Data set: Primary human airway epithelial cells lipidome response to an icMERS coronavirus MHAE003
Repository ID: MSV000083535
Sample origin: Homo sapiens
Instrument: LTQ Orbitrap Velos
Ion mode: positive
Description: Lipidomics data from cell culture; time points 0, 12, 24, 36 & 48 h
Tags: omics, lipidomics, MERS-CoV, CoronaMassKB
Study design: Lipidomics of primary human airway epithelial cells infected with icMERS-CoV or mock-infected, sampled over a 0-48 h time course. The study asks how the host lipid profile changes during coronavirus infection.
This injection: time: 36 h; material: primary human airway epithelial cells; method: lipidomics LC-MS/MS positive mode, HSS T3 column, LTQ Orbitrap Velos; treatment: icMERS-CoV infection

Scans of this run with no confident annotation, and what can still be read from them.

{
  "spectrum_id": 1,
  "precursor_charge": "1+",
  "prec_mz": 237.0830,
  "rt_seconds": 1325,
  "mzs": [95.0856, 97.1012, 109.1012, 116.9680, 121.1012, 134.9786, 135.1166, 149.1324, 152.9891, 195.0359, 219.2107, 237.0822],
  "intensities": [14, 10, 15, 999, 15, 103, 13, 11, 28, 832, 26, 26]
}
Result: Likely calcium adduct ion: CaC8H21O3S+. (p = 0.93)

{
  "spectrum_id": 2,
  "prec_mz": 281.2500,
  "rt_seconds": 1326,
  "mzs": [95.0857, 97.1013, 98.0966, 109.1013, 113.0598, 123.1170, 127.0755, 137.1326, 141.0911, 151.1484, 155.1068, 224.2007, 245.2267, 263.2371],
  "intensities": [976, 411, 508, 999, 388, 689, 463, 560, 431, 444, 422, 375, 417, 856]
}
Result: Formula: undetermined. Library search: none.

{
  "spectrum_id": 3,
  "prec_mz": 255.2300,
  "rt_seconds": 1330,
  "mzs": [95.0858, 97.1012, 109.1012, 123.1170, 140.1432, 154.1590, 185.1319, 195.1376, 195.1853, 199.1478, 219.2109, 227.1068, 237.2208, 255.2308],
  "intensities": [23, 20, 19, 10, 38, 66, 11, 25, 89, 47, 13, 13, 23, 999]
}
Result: Tentative composition C16H31O2+. This scan alone may not settle the call.

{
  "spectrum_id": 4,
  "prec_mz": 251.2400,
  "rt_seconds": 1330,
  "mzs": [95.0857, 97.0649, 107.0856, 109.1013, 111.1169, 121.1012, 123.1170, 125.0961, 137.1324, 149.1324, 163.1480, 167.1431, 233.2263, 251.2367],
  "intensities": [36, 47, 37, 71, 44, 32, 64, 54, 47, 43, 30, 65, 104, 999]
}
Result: Formula: undetermined. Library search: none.

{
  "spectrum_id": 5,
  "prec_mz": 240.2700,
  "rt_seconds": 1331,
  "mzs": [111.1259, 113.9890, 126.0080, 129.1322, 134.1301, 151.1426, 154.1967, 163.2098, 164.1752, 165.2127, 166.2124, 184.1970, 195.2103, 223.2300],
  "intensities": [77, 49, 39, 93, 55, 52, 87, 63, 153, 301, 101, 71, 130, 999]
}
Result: Tentative composition C16H34N+. This scan alone may not settle the call.

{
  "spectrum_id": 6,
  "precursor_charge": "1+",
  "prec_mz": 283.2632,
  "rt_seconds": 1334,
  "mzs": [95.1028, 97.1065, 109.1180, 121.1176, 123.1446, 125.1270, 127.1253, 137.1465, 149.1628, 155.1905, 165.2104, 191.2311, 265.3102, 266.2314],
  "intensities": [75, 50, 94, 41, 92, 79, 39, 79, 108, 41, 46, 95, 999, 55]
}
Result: Tentative composition C18H35O2+. Much of the strong signal is not assigned to this ion.

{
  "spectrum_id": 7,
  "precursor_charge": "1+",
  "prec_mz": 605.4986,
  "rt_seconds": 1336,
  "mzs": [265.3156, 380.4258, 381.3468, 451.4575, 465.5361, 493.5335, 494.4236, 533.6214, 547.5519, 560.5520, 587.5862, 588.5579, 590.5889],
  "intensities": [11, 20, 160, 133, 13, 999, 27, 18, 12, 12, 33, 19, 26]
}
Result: Likely inorganic or metal-containing ion. This scan alone may not settle the call. (p = 0.77)

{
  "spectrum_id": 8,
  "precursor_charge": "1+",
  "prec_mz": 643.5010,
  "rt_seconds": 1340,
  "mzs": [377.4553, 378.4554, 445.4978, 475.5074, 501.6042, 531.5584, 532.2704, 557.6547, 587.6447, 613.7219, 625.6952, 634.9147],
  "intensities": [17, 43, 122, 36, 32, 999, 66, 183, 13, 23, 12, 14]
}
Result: Likely inorganic or metal-containing ion. (p = 0.80)

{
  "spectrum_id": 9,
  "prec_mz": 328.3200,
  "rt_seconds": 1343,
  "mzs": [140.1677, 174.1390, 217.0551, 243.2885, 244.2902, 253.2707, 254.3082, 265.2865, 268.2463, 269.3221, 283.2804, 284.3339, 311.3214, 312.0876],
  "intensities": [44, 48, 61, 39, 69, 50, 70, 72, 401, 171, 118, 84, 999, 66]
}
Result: Composition C20H42NO2+; not identified further. This scan alone may not settle the call. Much of the strong signal is not assigned to this ion.

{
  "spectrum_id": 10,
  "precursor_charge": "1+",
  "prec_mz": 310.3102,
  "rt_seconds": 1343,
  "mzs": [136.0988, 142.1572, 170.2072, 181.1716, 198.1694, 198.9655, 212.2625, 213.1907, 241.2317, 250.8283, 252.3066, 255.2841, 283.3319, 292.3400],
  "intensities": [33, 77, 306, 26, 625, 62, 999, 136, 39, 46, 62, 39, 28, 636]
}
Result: Tentative composition C20H40NO+. This scan alone may not settle the call. Much of the strong signal is not assigned to this ion.

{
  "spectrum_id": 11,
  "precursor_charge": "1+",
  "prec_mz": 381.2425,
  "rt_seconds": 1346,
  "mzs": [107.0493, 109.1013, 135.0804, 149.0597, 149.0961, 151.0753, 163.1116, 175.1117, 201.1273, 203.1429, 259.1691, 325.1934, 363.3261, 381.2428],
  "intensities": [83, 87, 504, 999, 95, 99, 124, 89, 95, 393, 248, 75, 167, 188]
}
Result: Tentative composition C25H33O3+. (p = 0.89).
Annotated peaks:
- m/z 381.2428 C25H33O3+ (precursor)
- m/z 259.1691 C17H23O2+
- m/z 203.1429 C14H19O+
- m/z 201.1273 C14H17O+
- m/z 175.1117 C12H15O+
- m/z 163.1116 C11H15O+
- m/z 151.0753 C9H11O2+
- m/z 149.0961 C10H13O+
- m/z 149.0597 C9H9O2+
- m/z 135.0804 C9H11O+
- m/z 109.1013 C8H13+
- m/z 107.0493 C7H7O+

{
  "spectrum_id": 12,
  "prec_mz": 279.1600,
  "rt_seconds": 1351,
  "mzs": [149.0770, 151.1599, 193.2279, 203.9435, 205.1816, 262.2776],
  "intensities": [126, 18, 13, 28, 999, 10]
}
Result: Composition C16H23O4+; not identified further. This scan alone may not settle the call. Much of the strong signal is not assigned to this ion.

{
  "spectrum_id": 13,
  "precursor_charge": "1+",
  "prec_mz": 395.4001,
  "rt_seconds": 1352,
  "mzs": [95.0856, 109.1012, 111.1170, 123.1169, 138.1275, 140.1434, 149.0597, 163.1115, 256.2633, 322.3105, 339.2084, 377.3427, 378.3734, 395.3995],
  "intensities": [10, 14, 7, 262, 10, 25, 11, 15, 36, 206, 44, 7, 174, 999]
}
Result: [M+H]+ of C25H50N2O; a weak lead is N-(2,2,6,6-tetramethylpiperidin-4-yl)hexadecanamide, CCCCCCCCCCCCCCCC(=O)NC1CC(C)(C)NC(C)(C)C1 or something close to it. Class: Fatty Acyls. (p = 0.65).
Annotated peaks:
- m/z 395.3995 C25H51N2O+ (precursor)
- m/z 378.3734 C25H48NO+ loss of NH3
- m/z 322.3105 C21H40NO+ loss of C4H11N
- m/z 256.2633 C16H34NO+
- m/z 163.1115 C11H15O+
- m/z 140.1434 C9H18N+
- m/z 123.1169 C9H15+
- m/z 109.1012 C8H13+
Ranked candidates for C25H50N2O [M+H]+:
- N-(2,2,6,6-tetramethylpiperidin-4-yl)hexadecanamide, CCCCCCCCCCCCCCCC(=O)NC1CC(C)(C)NC(C)(C)C1 (65%)
- something else (35%)

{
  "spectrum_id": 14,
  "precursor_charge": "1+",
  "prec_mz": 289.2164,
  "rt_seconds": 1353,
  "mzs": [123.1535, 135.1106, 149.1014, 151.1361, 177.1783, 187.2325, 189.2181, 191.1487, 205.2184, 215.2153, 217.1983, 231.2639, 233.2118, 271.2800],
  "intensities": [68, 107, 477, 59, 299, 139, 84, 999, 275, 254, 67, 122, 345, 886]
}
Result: Composition C19H29O2+; not identified further. This scan alone may not settle the call. Much of the strong signal is not assigned to this ion.

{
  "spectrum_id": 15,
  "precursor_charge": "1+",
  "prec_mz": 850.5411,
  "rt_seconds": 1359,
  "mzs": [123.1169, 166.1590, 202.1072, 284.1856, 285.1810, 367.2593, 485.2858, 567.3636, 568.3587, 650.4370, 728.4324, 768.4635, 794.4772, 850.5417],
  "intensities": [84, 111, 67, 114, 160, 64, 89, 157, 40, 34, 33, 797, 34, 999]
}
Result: Fragments with one fitting formula: 166.1590 C11H20N+, 123.1169 C9H15+. Formula: undetermined. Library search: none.

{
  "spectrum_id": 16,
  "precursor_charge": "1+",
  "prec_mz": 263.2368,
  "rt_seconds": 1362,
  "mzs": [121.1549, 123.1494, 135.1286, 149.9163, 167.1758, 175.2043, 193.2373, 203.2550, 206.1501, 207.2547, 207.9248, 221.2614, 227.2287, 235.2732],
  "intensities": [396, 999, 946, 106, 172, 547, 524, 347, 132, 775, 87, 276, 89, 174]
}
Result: Composition C18H31O+; not identified further. This scan alone may not settle the call. Much of the strong signal is not assigned to this ion.

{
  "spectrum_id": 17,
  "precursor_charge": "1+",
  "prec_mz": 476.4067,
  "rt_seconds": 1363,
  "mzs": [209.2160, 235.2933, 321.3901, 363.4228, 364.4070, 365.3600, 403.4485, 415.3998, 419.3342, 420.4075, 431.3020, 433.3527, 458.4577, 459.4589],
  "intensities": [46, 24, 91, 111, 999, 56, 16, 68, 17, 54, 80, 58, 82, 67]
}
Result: Candidate ion formulas, none certain: C30H54NO3+, score 0.16. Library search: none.

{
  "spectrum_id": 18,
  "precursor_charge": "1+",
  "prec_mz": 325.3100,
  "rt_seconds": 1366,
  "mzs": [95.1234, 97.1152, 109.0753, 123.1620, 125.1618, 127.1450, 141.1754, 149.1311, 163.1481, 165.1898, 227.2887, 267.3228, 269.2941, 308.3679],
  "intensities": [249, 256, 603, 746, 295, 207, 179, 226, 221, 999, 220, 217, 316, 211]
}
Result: Composition C21H41O2+; not identified further. This scan alone may not settle the call. Much of the strong signal is not assigned to this ion.

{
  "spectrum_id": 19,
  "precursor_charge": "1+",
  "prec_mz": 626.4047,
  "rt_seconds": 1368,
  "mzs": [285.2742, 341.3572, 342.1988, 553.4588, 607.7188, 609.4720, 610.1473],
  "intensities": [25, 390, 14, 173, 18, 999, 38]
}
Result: Composition C37H56NO7+; not identified further. This scan alone may not settle the call. Much of the strong signal is not assigned to this ion.

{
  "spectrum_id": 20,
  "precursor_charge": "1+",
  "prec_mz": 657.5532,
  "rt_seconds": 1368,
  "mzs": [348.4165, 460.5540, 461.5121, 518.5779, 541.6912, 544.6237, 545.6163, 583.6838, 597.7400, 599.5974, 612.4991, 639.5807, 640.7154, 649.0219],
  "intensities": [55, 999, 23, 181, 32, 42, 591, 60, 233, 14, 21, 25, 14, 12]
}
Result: Likely inorganic or metal-containing ion. (p = 0.80)

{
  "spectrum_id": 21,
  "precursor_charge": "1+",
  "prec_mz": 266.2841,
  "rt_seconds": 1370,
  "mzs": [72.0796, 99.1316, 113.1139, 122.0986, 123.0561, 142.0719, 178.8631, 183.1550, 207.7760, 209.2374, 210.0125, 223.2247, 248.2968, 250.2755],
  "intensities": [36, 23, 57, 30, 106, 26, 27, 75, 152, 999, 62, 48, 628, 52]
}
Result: Tentative composition C18H36N+. This scan alone may not settle the call. Much of the strong signal is not assigned to this ion.

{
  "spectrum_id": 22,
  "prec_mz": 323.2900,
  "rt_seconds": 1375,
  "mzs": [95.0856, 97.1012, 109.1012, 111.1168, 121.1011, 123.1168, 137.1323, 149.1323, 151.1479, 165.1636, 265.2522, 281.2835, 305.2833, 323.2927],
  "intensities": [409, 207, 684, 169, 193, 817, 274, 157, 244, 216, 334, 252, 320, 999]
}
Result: Fragments with one fitting formula: 123.1168 C9H15+, 121.1011 C9H13+, 111.1168 C8H15+, 109.1012 C8H13+, 97.1012 C7H13+, 95.0856 C7H11+. Formula: undetermined. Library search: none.

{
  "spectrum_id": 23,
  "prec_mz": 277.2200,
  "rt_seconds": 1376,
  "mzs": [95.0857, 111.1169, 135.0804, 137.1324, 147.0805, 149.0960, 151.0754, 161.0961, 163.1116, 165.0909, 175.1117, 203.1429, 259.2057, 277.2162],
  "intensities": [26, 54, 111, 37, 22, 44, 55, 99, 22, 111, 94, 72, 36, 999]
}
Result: Formula: undetermined. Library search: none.

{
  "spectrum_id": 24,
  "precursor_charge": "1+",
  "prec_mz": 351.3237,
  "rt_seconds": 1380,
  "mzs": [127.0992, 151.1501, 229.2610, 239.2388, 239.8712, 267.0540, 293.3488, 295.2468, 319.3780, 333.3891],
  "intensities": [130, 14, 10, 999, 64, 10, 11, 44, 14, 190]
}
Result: Tentative composition C19H39N6+. This scan alone may not settle the call. Much of the strong signal is not assigned to this ion.

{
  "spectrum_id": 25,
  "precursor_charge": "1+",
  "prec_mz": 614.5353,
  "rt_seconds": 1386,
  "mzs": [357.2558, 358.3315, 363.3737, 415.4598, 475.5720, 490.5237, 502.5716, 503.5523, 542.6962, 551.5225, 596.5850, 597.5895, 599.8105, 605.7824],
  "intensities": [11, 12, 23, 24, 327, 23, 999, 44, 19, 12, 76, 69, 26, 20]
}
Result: Likely inorganic or metal-containing ion. This scan alone may not settle the call. (p = 0.76)

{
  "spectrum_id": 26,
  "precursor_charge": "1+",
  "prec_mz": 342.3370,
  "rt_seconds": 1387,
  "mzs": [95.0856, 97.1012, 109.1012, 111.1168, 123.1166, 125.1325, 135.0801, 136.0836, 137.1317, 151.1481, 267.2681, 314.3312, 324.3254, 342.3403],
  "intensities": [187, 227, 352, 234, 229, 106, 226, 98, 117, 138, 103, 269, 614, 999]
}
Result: Tentative composition C21H44NO2+. (p = 0.64).
Annotated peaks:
- m/z 342.3403 C21H44NO2+ (precursor)
- m/z 324.3254 C21H42NO+ loss of H2O
- m/z 267.2681 C18H35O+ loss of C3H9NO
- m/z 151.1481 C11H19+
- m/z 137.1317 C10H17+
- m/z 125.1325 C9H17+
- m/z 123.1166 C9H15+
- m/z 111.1168 C8H15+
- m/z 109.1012 C8H13+
- m/z 97.1012 C7H13+
- m/z 95.0856 C7H11+

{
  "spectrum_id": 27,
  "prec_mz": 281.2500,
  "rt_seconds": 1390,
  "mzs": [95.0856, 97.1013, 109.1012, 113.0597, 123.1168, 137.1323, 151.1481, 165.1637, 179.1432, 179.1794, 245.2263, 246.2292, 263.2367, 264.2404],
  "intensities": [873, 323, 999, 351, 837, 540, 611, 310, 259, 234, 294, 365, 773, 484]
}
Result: Formula: undetermined. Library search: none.

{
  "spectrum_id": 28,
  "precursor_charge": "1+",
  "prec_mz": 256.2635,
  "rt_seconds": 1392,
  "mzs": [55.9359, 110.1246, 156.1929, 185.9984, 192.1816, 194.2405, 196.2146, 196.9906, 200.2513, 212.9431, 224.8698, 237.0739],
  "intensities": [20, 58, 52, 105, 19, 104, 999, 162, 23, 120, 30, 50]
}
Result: Tentative composition C16H34NO+. This scan alone may not settle the call. Much of the strong signal is not assigned to this ion.

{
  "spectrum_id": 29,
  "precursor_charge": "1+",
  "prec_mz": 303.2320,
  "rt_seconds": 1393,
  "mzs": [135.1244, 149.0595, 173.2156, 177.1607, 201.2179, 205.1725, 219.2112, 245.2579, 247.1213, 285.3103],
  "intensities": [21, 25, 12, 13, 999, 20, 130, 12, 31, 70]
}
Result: Composition C20H31O2+; not identified further. This scan alone may not settle the call. Much of the strong signal is not assigned to this ion.
